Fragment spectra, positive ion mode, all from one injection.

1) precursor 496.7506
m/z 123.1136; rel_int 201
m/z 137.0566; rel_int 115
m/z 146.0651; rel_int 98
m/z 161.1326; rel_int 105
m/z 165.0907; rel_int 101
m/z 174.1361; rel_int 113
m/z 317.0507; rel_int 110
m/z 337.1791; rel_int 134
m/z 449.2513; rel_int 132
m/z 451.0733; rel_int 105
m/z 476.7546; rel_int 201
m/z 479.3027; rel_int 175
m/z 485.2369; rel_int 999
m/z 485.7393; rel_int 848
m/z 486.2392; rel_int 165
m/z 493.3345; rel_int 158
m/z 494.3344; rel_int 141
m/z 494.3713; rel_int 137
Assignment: Fragments with one fitting formula: 161.1326 C12H17+. RT = 359 s

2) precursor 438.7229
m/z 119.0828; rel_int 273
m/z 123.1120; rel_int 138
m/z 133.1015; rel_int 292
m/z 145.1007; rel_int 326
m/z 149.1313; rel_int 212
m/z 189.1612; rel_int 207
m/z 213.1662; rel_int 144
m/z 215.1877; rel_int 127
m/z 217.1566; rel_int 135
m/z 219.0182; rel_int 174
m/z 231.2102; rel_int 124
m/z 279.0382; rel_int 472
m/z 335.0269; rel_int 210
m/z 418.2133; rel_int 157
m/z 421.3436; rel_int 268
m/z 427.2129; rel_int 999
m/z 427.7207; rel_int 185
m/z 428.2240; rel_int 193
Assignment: Fragments with one fitting formula: 145.1007 C11H13+, 133.1015 C10H13+. RT = 360 s

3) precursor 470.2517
m/z 88.0401; rel_int 144; id C3H6NO2+
m/z 106.0505; rel_int 142; id C3H8NO3+
m/z 155.0107; rel_int 73; id C3H8O5P+
m/z 173.0201; rel_int 63; id C3H10O6P+
m/z 211.2066; rel_int 64; id C14H27O+
m/z 260.0516; rel_int 32
m/z 285.2428; rel_int 999; id C17H33O3+
m/z 286.2454; rel_int 164
m/z 298.2376; rel_int 95; id C17H32NO3+
m/z 365.2093; rel_int 228; id C17H34O6P+
m/z 451.3240; rel_int 35
m/z 452.2409; rel_int 140; id C20H39NO8P+
m/z 470.2502; rel_int 275; id precursor
Assignment: Tentatively the lipid LPS 14:0 (C20H40NO9P, [M+H]+). RT = 398 s

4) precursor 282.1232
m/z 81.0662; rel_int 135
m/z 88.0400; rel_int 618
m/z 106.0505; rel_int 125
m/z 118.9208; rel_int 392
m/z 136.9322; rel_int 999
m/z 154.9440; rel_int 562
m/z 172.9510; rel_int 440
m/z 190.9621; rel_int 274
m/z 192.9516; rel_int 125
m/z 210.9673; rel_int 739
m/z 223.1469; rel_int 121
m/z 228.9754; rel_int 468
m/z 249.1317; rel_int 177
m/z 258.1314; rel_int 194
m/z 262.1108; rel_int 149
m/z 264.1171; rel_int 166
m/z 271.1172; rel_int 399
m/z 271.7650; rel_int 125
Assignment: Fragments with one fitting formula: 106.0505 C3H8NO3+, 88.0400 C3H6NO2+. RT = 424 s

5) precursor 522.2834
m/z 81.0727; rel_int 38
m/z 84.0806; rel_int 43; id C5H10N+
m/z 97.1002; rel_int 35
m/z 109.1046; rel_int 35
m/z 136.9333; rel_int 35
m/z 137.1320; rel_int 47; id C10H17+
m/z 161.1342; rel_int 35
m/z 223.1299; rel_int 37
m/z 227.9419; rel_int 40
m/z 321.2419; rel_int 39
m/z 337.2726; rel_int 999; id C21H37O3+
m/z 338.2719; rel_int 174
m/z 350.2729; rel_int 34
m/z 417.6747; rel_int 39
m/z 435.1725; rel_int 58
m/z 453.1878; rel_int 35
m/z 478.2123; rel_int 54
m/z 522.2844; rel_int 115; id precursor
Assignment: Ion formula C24H45NO9P+; adduct and structure open. A better scan would help confirm this. RT = 424 s

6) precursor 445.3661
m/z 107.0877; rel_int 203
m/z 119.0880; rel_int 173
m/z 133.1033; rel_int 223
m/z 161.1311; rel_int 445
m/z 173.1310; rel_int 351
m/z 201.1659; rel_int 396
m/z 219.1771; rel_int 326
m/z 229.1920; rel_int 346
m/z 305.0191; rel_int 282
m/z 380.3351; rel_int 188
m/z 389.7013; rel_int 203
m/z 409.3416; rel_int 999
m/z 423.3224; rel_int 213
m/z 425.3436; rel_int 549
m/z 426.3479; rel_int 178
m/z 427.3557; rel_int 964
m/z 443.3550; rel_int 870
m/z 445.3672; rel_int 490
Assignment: Ion formula probably C29H49O3+. Much of the strong signal is not assigned to this ion. RT = 470 s

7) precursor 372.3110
m/z 80.0632; rel_int 47
m/z 86.0578; rel_int 53
m/z 116.0710; rel_int 440; id C5H10NO2+
m/z 122.1015; rel_int 41
m/z 149.0935; rel_int 52
m/z 151.0762; rel_int 132; id C9H11O2+
m/z 169.1178; rel_int 45
m/z 191.1069; rel_int 63; id C12H15O2+
m/z 211.1668; rel_int 40
m/z 223.1680; rel_int 64
m/z 265.2520; rel_int 79; id C18H33O+
m/z 276.1389; rel_int 40
m/z 294.2707; rel_int 92
m/z 320.2190; rel_int 39
m/z 324.2932; rel_int 45
m/z 354.2957; rel_int 105
m/z 369.9143; rel_int 39
m/z 372.3128; rel_int 999; id precursor
Assignment: Ion formula probably C21H42NO4+. RT = 474 s

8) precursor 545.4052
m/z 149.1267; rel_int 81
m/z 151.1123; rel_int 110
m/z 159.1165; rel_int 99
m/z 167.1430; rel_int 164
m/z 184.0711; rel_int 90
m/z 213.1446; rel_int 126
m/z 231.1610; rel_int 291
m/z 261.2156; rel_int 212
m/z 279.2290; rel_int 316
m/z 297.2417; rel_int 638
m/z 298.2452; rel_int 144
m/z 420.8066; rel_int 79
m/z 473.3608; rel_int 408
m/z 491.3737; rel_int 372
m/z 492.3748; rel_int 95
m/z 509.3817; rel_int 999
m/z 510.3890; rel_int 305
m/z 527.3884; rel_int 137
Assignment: Losses from the precursor: 3 H2O to 491.3737. Fragments with one fitting formula: 159.1165 C12H15+, 151.1123 C10H15O+. RT = 475 s

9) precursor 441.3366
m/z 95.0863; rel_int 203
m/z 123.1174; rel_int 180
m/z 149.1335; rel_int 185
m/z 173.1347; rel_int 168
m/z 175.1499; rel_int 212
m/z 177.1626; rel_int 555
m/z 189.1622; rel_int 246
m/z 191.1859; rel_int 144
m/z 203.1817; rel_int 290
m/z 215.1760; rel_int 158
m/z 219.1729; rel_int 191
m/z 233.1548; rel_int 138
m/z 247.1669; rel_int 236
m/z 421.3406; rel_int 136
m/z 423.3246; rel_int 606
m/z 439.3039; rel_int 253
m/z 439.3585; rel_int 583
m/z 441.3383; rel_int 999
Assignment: Ion formula probably C29H45O3+. RT = 480 s

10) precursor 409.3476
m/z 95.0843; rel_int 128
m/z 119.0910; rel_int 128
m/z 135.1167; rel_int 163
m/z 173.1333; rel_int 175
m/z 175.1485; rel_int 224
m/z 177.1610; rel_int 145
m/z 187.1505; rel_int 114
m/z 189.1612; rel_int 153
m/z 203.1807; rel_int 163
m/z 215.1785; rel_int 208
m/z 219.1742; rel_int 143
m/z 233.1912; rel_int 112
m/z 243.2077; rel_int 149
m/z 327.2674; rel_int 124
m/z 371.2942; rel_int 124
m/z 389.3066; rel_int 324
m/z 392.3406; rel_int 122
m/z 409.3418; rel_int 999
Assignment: Fragments with one fitting formula: 173.1333 C13H17+, 135.1167 C10H15+. RT = 482 s

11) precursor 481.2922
m/z 95.0852; rel_int 50; id C7H11+
m/z 97.1027; rel_int 41
m/z 98.9854; rel_int 126
m/z 155.0103; rel_int 888; id C3H8O5P+
m/z 165.0902; rel_int 47; id C10H13O2+
m/z 171.0041; rel_int 40; id C3H8O6P+
m/z 173.0219; rel_int 413; id C3H10O6P+
m/z 175.0292; rel_int 47
m/z 229.0468; rel_int 861; id C6H14O7P+
m/z 235.2344; rel_int 61
m/z 247.0588; rel_int 109
m/z 309.2816; rel_int 42
m/z 313.2732; rel_int 290; id C19H37O3+
m/z 407.2516; rel_int 105
m/z 451.2686; rel_int 40
m/z 478.3318; rel_int 101
m/z 479.3155; rel_int 127
m/z 481.2942; rel_int 999; id precursor
Assignment: Ion formula probably C23H46O8P+. This ion alone may not settle the call. RT = 488 s

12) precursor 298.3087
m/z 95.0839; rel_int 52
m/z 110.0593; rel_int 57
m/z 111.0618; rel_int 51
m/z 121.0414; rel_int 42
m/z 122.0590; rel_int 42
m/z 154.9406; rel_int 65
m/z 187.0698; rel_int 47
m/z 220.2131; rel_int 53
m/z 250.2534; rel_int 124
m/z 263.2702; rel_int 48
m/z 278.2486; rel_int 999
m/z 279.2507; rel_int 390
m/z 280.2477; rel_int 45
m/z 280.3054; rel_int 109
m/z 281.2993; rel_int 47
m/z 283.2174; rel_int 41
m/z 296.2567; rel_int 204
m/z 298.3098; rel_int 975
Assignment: Ion formula probably C19H40NO+. Much of the strong signal is not assigned to this ion. RT = 488 s

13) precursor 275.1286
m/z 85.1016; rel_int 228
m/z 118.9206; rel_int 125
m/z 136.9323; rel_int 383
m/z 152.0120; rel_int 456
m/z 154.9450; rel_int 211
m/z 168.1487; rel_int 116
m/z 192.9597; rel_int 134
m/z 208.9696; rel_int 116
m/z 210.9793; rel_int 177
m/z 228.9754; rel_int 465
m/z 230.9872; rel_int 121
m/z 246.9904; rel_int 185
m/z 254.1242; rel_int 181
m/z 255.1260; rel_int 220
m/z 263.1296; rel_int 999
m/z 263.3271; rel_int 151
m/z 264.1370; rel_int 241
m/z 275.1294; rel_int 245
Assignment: Fragments with one fitting formula: 85.1016 C6H13+. RT = 498 s

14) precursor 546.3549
m/z 86.0965; rel_int 27; id C5H12N+
m/z 104.1082; rel_int 185
m/z 162.9481; rel_int 37
m/z 172.9511; rel_int 25
m/z 184.0725; rel_int 135
m/z 341.3058; rel_int 107; id C21H41O3+
m/z 342.3125; rel_int 26
m/z 372.2408; rel_int 54
m/z 477.2317; rel_int 29
m/z 487.2797; rel_int 481; id C23H45NaO7P+
m/z 488.2876; rel_int 150
m/z 489.2725; rel_int 23
m/z 524.3591; rel_int 32
m/z 543.3426; rel_int 138
m/z 543.8493; rel_int 78
m/z 544.3020; rel_int 33
m/z 544.3352; rel_int 38
m/z 546.3505; rel_int 999; id precursor
Assignment: Tentatively the lipid LPC 18:0 (C26H54NO7P, [M+Na]+). RT = 510 s

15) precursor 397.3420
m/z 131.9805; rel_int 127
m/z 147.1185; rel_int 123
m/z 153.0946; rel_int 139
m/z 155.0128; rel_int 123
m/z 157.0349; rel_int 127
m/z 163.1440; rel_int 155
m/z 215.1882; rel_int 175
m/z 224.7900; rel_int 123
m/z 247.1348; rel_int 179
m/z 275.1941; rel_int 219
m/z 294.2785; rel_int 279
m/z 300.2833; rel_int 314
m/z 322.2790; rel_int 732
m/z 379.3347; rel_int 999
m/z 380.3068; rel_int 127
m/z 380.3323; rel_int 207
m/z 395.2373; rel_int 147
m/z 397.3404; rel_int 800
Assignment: Ion formula probably C23H45N2O3+. A better scan would help confirm this. RT = 523 s

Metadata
Organism or sample type: Mus musculus
Instrument: maXis
Preparation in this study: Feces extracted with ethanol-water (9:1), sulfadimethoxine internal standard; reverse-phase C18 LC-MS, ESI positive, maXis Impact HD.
Treatment: normal chow diet
Antibiotics: none
Genotype: wild type
Extract: ethanol-water (9:1)
Time: 6 months
Method: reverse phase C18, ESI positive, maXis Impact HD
Strain: C57Bl/6
Material: feces
Dataset: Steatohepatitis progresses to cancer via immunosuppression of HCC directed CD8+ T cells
